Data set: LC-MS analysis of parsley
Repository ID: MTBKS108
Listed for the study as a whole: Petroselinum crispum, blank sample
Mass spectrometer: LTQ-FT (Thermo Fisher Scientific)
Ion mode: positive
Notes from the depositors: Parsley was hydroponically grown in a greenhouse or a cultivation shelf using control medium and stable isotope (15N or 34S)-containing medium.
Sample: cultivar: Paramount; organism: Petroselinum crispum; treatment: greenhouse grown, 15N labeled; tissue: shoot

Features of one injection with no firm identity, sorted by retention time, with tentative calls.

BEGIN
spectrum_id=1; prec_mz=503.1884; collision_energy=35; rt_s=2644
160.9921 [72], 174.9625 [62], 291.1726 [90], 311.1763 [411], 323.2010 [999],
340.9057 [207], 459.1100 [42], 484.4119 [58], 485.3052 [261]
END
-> Tentative composition C24H32NaO10+. Confidence 0.85. The spectrum may be mixed.
Annotated peaks: 323.2010: C22H27O2+ | 291.1726: C19H24NaO+ | 160.9921: CH5O9+

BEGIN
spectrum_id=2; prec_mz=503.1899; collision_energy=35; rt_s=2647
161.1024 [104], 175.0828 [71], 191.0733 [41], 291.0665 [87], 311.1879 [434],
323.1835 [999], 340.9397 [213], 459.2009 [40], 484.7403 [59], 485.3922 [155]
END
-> Tentative composition C24H32NaO10+. A better scan would help confirm this. Confidence 0.83. The spectrum may be mixed.
Annotated peaks: 459.2009: C23H32NaO8+ loss of CO2 | 323.1835: C16H28NaO5+

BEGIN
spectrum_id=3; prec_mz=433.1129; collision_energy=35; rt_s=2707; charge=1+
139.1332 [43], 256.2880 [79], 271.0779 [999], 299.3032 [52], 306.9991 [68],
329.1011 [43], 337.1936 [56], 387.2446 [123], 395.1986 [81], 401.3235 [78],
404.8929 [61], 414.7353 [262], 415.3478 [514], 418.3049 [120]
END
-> Tentative composition C21H21O10+. A better scan would help confirm this. Some main peaks are unassigned, so the spectrum may be mixed.

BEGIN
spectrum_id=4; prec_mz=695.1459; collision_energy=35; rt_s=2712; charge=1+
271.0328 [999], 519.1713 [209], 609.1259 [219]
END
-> The ion is C30H31O19+. A better scan would help confirm this. Some main peaks are unassigned, so the spectrum may be mixed.

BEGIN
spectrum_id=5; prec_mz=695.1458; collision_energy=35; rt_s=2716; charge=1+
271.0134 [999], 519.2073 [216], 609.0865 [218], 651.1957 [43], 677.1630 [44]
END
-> The ion is C30H31O19+. A better scan would help confirm this.

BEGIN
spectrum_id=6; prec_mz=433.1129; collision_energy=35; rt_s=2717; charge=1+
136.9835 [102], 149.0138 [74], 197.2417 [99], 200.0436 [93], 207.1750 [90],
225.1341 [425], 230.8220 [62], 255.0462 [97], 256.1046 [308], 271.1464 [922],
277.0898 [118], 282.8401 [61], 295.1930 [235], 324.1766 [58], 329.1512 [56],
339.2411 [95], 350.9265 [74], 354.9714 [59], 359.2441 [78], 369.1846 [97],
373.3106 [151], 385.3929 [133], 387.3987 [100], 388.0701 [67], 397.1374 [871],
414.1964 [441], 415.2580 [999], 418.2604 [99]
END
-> Tentative composition C21H21O10+. A better scan would help confirm this. Some main peaks are unassigned, so the spectrum may be mixed.

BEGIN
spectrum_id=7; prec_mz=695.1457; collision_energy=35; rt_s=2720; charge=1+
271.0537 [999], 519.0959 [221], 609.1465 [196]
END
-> [M+H]+ of C30H30O19; a weak lead is Apigenin 7-glucuronide-4'-(6''-malonylglucoside), O=C(O)CC(=O)OCC1OC(Oc2ccc(-c3cc(=O)c4c(O)cc(OC5OC(C(=O)O)C(O)C(O)C5O)cc4o3)cc2)C(O)C(O)C1O or something close to it. Confidence 0.51.
Annotated peaks: 609.1465: C27H29O16+ loss of C3H2O3 | 519.0959: C20H23O16+

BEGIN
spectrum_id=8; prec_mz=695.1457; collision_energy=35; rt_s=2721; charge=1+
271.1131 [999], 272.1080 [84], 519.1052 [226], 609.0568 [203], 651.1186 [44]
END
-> The ion is C30H31O19+. A better scan would help confirm this.

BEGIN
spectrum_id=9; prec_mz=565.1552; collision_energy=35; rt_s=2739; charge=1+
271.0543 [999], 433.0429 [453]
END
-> [M+H]+ of C26H28O14; a weak lead is Apiin, O=c1cc(-c2ccc(O)cc2)oc2cc(OC3OC(CO)C(O)C(O)C3OC3OCC(O)(CO)C3O)cc(O)c12 or something close to it. A better scan would help confirm this. Confidence 0.52.
Possible structures (probability): Apiin, O=c1cc(-c2ccc(O)cc2)oc2cc(OC3OC(CO)C(O)C(O)C3OC3OCC(O)(CO)C3O)cc(O)c12 as [M+H]+ 0.52 | Pelargonidin 3-lathyroside, OCC1OC(Oc2cc3c(O)cc(O)cc3[o+]c2-c2ccc(O)cc2)C(OC2OCC(O)C(O)C2O)C(O)C1O as [M]+ 0.05 | other 0.43

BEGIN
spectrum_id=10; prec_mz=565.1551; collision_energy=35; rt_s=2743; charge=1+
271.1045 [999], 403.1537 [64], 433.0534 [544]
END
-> Tentative composition C26H29O14+. A better scan would help confirm this.

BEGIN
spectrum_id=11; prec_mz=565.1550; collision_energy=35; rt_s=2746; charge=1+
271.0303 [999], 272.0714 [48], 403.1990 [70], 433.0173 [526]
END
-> Tentative composition C26H29O14+. A better scan would help confirm this. Confidence 0.89.
Annotated peaks: 271.0303: C7H11O11+

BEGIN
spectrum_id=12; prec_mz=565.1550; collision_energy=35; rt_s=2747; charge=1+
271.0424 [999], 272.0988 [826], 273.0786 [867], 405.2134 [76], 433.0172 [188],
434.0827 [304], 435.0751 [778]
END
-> Tentative composition C26H29O14+. A better scan would help confirm this.

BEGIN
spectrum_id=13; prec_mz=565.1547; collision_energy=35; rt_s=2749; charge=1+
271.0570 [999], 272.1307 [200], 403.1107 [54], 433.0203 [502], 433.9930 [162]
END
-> Tentative composition C26H29O14+. A better scan would help confirm this. Some main peaks are unassigned, so the spectrum may be mixed.

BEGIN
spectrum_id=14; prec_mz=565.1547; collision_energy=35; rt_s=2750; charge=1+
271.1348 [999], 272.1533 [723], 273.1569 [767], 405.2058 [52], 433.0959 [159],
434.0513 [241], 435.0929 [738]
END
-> Tentative composition C26H29O14+. A better scan would help confirm this.

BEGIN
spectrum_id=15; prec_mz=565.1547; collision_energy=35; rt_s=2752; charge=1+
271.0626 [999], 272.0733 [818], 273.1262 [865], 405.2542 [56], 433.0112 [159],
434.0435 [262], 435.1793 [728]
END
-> Tentative composition C26H29O14+.

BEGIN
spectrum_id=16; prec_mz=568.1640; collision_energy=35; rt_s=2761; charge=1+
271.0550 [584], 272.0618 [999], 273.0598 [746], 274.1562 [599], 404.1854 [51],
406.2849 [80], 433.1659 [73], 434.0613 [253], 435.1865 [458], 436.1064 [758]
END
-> Tentative formulas, best first: C29H30NO9S+ (score 0.36, explains 92%). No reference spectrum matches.

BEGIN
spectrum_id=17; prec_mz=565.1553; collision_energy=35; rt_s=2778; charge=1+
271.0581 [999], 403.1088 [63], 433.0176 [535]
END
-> Tentative composition C26H29O14+. A better scan would help confirm this.

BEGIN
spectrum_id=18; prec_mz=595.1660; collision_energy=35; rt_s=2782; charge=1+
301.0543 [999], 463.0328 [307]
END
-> Tentative composition C27H31O15+. Confidence 0.89.
Annotated peaks: 301.0543: C12H13O9+

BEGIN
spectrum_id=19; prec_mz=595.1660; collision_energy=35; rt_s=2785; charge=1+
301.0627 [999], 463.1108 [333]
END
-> The ion is C27H31O15+. A better scan would help confirm this.
